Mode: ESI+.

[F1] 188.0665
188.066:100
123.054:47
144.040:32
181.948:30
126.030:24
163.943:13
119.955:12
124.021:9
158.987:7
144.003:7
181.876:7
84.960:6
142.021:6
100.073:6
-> Ion formula probably C6H10N3O4+. A better scan would help confirm this. Observed at 32 s.

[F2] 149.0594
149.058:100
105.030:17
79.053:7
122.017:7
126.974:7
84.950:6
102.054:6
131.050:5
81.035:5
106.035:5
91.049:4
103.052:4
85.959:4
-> Ion C9H9O2+, likely [M+H]+ of C9H8O2; structure open. Observed at 33 s.

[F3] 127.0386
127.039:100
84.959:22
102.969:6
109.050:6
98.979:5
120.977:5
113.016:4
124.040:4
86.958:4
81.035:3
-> Ion formula probably C6H7O3+. A better scan would help confirm this. Observed at 40 s.

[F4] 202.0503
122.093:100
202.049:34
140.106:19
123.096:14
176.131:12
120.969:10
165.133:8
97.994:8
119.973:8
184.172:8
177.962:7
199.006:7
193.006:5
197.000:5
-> [M+Na]+ of C6H13NO3S, probably Cyclamate, O=S(=O)(O)NC1CCCCC1. Class: Organic sulfuric acids and derivatives. A better scan would help confirm this. Observed at 50 s.
Structure candidates for C6H13NO3S [M+Na]+, most likely first: Cyclamate, O=S(=O)(O)NC1CCCCC1 0.73; not listed 0.27
Peak formulas, by exact mass: m/z 202.049 C6H13NNaO3S+ (precursor); m/z 122.093 C6H13NNa+ (SO3 lost)

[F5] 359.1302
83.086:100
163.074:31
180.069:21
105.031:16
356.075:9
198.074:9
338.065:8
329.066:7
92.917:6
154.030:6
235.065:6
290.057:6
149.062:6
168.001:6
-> Ion formula probably C12H27N2O6S2+. This ion alone may not settle the call. Observed at 51 s.
Peak formulas, by exact mass: m/z 235.065 C9H15O5S+ (C3H12N2OS lost); m/z 180.069 C6H14NO3S+ (C6H13NO3S lost); m/z 149.062 C6H13O2S+; m/z 83.086 C6H11+

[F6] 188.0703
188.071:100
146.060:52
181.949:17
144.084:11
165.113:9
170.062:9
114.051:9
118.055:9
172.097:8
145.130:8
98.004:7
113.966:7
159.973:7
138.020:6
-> The ion is C11H10NO2+. Observed at 53 s.

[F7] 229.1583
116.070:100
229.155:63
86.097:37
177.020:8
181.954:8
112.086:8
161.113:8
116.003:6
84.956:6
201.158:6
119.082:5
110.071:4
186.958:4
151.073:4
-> Unassigned. Observed at 54 s.

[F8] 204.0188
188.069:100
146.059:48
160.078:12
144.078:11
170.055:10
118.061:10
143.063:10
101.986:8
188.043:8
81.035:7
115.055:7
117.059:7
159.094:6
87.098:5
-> No confident match or formula. Observed at 62 s.

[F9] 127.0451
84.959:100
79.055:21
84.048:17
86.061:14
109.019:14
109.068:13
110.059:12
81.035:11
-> Small ions: 79.055 C6H7+. Observed at 74 s.

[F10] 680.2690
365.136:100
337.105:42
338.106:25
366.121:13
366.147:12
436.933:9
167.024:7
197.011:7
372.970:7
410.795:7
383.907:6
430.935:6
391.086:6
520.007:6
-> Formula candidates: C36H42NO12+, score 0.14. Observed at 74 s.

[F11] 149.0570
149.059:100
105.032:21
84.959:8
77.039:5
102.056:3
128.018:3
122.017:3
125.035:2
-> Small ions: 102.056 C4H8NO2+. Observed at 77 s.

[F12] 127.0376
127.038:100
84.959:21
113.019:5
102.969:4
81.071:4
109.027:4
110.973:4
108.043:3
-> Reads as inorganic or metal-containing ion. Observed at 78 s.

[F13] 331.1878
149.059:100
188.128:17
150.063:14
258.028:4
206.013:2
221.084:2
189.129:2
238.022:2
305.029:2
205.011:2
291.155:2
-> [M+Na]+ of C18H28O4; best candidate, uncertain: 2-(2-heptoxyethoxy)ethyl benzoate, CCCCCCCOCCOCCOC(=O)c1ccccc1. A better scan would help confirm this. Observed at 79 s.
Structure candidates for C18H28O4 [M+Na]+, most likely first: 2-(2-heptoxyethoxy)ethyl benzoate, CCCCCCCOCCOCCOC(=O)c1ccccc1 0.52; not listed 0.48
Peak formulas, by exact mass: m/z 149.059 C9H9O2+ (C9H19NaO2 lost)

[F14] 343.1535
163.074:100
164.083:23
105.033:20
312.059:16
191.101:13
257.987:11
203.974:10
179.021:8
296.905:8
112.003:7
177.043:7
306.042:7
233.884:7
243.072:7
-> [M+H]+ of C20H22O5, probably Di(propylene glycol) dibenzoate, CC(COCC(C)OC(=O)c1ccccc1)OC(=O)c1ccccc1. Observed at 80 s.
Structure candidates for C20H22O5 [M+H]+, most likely first: Di(propylene glycol) dibenzoate, CC(COCC(C)OC(=O)c1ccccc1)OC(=O)c1ccccc1 0.71; 2-(2-benzoyloxypropoxy)propyl benzoate, CC(COC(=O)c1ccccc1)OCC(C)OC(=O)c1ccccc1 0.11; not listed 0.18
Peak formulas, by exact mass: m/z 163.074 C10H11O2+ from *CC(C)OC(=O)c1ccccc1; m/z 105.033 C7H5O+ benzoyl

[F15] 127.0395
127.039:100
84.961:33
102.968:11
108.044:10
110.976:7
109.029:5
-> Ion formula probably C6H7O3+. Observed at 84 s.

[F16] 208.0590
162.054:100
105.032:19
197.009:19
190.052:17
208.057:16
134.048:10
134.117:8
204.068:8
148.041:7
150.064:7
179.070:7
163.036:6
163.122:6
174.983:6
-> Ion formula probably C10H10NO4+. A better scan would help confirm this. Observed at 90 s.

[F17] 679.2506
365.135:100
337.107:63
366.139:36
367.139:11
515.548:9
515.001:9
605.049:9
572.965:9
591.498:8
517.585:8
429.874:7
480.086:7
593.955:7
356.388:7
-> Ion formula probably C35H35N8O5S+. A better scan would help confirm this. Observed at 93 s.
Structure candidates for C35H34N8O5S [M+H]+, most likely first: [C-]#[N+]C(=Cc1cc2c(s1)-c1ccc(N(C)CCOC(=O)NCc3ccc(COc4nc(N)nc5nc[nH]c45)cc3)cc1C2(C)C)C(=O)OC 0.13; COC(=O)C(C#N)=Cc1cc2c(s1)-c1ccc(N(C)CCOC(=O)NCc3ccc(COc4nc(N)nc5nc[nH]c45)cc3)cc1C2(C)C 0.08; not listed 0.79
Peak formulas, by exact mass: m/z 480.086 C24H14N7O3S+ (C11H21NO2 lost)

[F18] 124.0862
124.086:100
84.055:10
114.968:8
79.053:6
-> Ion formula probably C6H10N3+. May be an in-source fragment. Observed at 95 s.

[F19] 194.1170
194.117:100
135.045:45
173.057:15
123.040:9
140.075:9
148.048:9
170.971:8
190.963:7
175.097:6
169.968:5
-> Ion formula probably C11H16NO2+. Observed at 98 s.

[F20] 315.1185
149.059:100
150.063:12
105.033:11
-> Formula candidates: C13H19N2O7+, score 0.25. Observed at 104 s.

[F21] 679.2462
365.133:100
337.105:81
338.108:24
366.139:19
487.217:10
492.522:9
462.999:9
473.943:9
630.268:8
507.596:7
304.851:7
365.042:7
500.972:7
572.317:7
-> Ion formula probably C35H35N8O5S+. Observed at 121 s.
Structure candidates for C35H34N8O5S [M+H]+, most likely first: [C-]#[N+]C(=Cc1cc2c(s1)-c1ccc(N(C)CCOC(=O)NCc3ccc(COc4nc(N)nc5nc[nH]c45)cc3)cc1C2(C)C)C(=O)OC 0.21; COC(=O)C(C#N)=Cc1cc2c(s1)-c1ccc(N(C)CCOC(=O)NCc3ccc(COc4nc(N)nc5nc[nH]c45)cc3)cc1C2(C)C 0.07; not listed 0.72

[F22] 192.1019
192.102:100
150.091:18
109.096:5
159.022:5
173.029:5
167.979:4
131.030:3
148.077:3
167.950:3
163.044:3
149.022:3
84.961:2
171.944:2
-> Ion formula probably C11H14NO2+. Observed at 122 s.

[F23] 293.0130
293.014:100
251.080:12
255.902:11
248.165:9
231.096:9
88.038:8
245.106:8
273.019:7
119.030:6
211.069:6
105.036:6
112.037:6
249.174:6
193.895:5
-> Ion formula probably C9H10N4NaO2S2+. A better scan would help confirm this. Observed at 131 s.

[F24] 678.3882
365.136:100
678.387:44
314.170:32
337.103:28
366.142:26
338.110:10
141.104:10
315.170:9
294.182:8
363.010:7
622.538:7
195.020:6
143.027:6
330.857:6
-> Ion C32H52N7O9+, likely [M+H]+ of C32H51N7O9; structure open. A better scan would help confirm this. Observed at 133 s.
Structure candidates for C32H51N7O9 [M+H]+, most likely first: CC(N)C(=O)N1CCCC1C(=O)N1CCCC1C(=O)NC(C(=O)N1CCCC1C(=O)N1CCCC1C(=O)NC(C(=O)O)C(C)O)C(C)C (in silico) 0.14; not listed 0.86
Peak formulas, by exact mass: m/z 678.387 C32H52N7O9+ (precursor); m/z 338.110 C13H16N5O6+; m/z 315.170 C18H23N2O3+; m/z 294.182 C15H24N3O3+

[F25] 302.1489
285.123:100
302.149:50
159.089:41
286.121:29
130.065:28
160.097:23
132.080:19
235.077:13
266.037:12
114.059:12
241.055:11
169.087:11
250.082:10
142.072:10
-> Ion formula probably C16H20N3O3+. Observed at 140 s.
Structure candidates for C16H19N3O3 [M+H]+, most likely first: trp-pro, NC(Cc1c[nH]c2ccccc12)C(=O)N1CCCC1C(=O)O 0.15; not listed 0.85
Peak formulas, by exact mass: m/z 302.149 C16H20N3O3+ (precursor); m/z 286.121 C15H16N3O3+ (CH4 lost); m/z 285.123 C16H17N2O3+ (NH3 lost); m/z 169.087 C9H13O3+ (C7H7N3 lost); m/z 160.097 C7H14NO3+ (C9H6N2 lost); m/z 132.080 C9H10N+ (C7H10N2O3 lost); m/z 130.065 C9H8N+ (C7H12N2O3 lost)

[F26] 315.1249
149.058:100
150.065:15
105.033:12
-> Ion formula probably C18H19O5+. A better scan would help confirm this. Observed at 143 s.

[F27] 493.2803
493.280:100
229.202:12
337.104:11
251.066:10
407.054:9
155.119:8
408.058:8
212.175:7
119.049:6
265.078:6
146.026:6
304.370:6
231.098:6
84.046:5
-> Ion formula probably C28H37N4O4+. A better scan would help confirm this. Observed at 144 s.

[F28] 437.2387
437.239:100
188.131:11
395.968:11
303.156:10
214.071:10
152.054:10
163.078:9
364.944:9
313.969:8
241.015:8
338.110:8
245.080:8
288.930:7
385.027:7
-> Ion formula probably C18H38NaO10+. This ion alone may not settle the call. Observed at 144 s.

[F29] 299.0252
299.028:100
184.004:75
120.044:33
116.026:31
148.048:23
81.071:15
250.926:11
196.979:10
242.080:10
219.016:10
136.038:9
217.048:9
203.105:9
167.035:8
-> Ion C10H11N4O3S2+, likely [M+H]+ of C10H10N4O3S2; structure open. A better scan would help confirm this. Observed at 147 s.
Structure candidates for C10H10N4O3S2 [M+H]+, most likely first: Cc1nnc(NS(=O)(=O)c2ccc(NC=O)cc2)s1 (in silico) 0.11; 4-[(5-methyl-1,3,4-thiadiazol-2-yl)sulfamoyl]benzamide, Cc1nnc(NS(=O)(=O)c2ccc(C(N)=O)cc2)s1 0.04; not listed 0.85
Peak formulas, by exact mass: m/z 299.028 C10H11N4O3S2+ (precursor); m/z 120.044 C7H6NO+ (C3H5N3O2S2 lost); m/z 116.026 C3H6N3S+ (C7H5NO3S lost); m/z 81.071 C6H9+

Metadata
Organism or sample type: Homo sapiens
Acquired on: impact
Sample: material: feces; clinical group: healthy; method: C18 reverse phase, ESI positive, Maxis Impact HD; time: day 12; extract: ethanol-water (9:1)
Study: Malawi Legume Study
Keywords: Stool, metabolomics
Accession: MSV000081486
